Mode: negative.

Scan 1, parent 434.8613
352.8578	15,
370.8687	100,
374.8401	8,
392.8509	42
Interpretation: Likely inorganic or metal-containing ion. Estimated probability 0.80. Observed at 4.4 min. Energy setting: 30.

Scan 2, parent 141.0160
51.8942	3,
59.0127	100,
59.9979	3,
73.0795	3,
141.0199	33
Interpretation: Tentative composition C4H6NaO4-. This ion alone may not settle the call. Estimated probability 0.51. Observed at 4.3 min. Energy setting: 30.
Annotated peaks: 59.0127 = C2H3O2-

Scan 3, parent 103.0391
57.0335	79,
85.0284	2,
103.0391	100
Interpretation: Precursor loses CH2O2 to 57.0335. Observed at 4.4 min. Energy setting: 30.

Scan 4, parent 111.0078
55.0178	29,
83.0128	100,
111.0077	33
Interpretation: Precursor loses CO to 83.0128. Observed at 4.3 min. Energy setting: 30.

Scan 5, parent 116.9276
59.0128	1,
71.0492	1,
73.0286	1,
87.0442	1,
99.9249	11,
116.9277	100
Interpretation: No annotation. The spectrum may be mixed. Observed at 4.3 min. Energy setting: 30.

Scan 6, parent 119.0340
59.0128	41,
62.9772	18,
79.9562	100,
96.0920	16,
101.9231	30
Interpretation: Precursor loses C2H4O2 to 59.0128. Observed at 4.4 min. Energy setting: 30.

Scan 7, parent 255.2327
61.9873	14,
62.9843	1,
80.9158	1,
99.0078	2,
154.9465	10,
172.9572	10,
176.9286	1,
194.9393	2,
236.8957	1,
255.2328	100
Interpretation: The ion is C16H31O2-. This scan alone may not settle the call. Observed at 4.4 min. Energy setting: 30.

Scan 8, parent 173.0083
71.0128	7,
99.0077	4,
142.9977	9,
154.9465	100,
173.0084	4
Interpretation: The ion is C6H5O6-. This scan alone may not settle the call. Some main peaks are unassigned, so the spectrum may be mixed. The spectrum may be mixed. Observed at 4.3 min. Energy setting: 30.

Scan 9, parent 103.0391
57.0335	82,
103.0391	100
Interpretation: Precursor loses CH2O2 to 57.0335. Observed at 4.3 min. Energy setting: 30.

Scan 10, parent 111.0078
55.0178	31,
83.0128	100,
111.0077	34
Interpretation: Precursor loses CO to 83.0128. Observed at 4.3 min. Energy setting: 30.

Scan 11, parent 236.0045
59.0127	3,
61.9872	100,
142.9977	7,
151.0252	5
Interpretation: Formula candidates: C6H6NO9- 0.87. Observed at 4.3 min. Energy setting: 30.

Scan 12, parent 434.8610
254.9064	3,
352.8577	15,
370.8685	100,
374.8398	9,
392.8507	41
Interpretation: Likely inorganic or metal-containing ion. Estimated probability 0.80. Observed at 4.3 min. Energy setting: 30.

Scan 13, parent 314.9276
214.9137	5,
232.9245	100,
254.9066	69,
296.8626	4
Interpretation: Likely inorganic or metal-containing ion. Estimated probability 0.80. Observed at 4.3 min. Energy setting: 30.

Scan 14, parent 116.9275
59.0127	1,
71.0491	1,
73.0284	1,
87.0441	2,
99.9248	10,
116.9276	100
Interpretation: Unassigned. Observed at 4.4 min. Energy setting: 30.

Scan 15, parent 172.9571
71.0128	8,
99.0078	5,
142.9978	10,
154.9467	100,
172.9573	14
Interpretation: Likely inorganic or metal-containing ion. Estimated probability 0.80. Observed at 4.3 min. Energy setting: 30.

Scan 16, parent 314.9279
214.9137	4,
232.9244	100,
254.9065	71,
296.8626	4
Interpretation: Likely inorganic or metal-containing ion. Estimated probability 0.80. Observed at 4.4 min. Energy setting: 30.

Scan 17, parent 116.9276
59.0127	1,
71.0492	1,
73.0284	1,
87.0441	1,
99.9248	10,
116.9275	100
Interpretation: Unknown. Observed at 4.3 min. Energy setting: 30.

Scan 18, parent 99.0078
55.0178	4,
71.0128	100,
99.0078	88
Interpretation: Precursor loses CO to 71.0128. Observed at 4.3 min. Energy setting: 30.

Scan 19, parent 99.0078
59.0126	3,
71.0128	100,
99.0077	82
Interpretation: Precursor loses CO to 71.0128. Observed at 4.4 min. Energy setting: 30.

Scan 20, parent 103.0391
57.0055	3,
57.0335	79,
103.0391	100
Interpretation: Precursor loses CH2O2 to 57.0335. Observed at 4.3 min. Energy setting: 30.

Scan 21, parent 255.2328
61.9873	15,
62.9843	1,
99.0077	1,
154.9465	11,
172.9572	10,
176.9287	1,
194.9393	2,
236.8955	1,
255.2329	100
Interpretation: The ion is C16H31O2-. This scan alone may not settle the call. Observed at 4.3 min. Energy setting: 30.

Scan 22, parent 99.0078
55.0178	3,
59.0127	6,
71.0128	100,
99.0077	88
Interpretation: Precursor loses CO to 71.0128. Observed at 4.3 min. Energy setting: 30.

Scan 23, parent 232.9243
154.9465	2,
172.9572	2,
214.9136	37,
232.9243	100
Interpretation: Likely inorganic or metal-containing ion. Estimated probability 0.80. Observed at 4.3 min. Energy setting: 30.

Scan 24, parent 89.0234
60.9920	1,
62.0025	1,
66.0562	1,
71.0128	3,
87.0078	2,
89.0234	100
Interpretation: Precursor loses H2O to 71.0128, C2H4 to 60.9920. Observed at 4.3 min. Energy setting: 30.

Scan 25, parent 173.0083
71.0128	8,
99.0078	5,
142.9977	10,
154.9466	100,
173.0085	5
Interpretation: The ion is C6H5O6-. This scan alone may not settle the call. Some main peaks are unassigned, so the spectrum may be mixed. The spectrum may be mixed. Observed at 4.4 min. Energy setting: 30.

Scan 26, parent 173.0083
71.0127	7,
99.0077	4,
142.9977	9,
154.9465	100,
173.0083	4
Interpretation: The ion is C6H5O6-. This scan alone may not settle the call. Some main peaks are unassigned, so the spectrum may be mixed. The spectrum may be mixed. Observed at 4.3 min. Energy setting: 30.

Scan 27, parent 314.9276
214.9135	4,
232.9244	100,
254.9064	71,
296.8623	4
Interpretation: Likely inorganic or metal-containing ion. Estimated probability 0.80. Observed at 4.3 min. Energy setting: 30.

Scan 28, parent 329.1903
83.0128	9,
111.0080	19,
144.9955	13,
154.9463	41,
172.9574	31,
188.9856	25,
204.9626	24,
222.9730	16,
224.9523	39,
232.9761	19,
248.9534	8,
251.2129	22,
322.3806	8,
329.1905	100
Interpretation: Unassigned. Observed at 4.3 min. Energy setting: 30.

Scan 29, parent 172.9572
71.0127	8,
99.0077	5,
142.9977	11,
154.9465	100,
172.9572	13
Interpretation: Likely inorganic or metal-containing ion. Estimated probability 0.80. Observed at 4.4 min. Energy setting: 30.

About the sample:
Source: Mus musculus
Acquired on: Thermo Q Exactive HF-X Orbitrap
Preparation in this study: Liver cryo-homogenized, 30 mg extracted with acetonitrile/methanol/water (4/4/2), dried; HILIC (ZIC-HILIC) LC-MS on Q Exactive HF-X, positive and negative modes.
Material: Liver
Extract: acetonitrile/methanol/water 4/4/2
Method: HILIC negative mode
Genotype: wild type
Treatment: fed (control)
Data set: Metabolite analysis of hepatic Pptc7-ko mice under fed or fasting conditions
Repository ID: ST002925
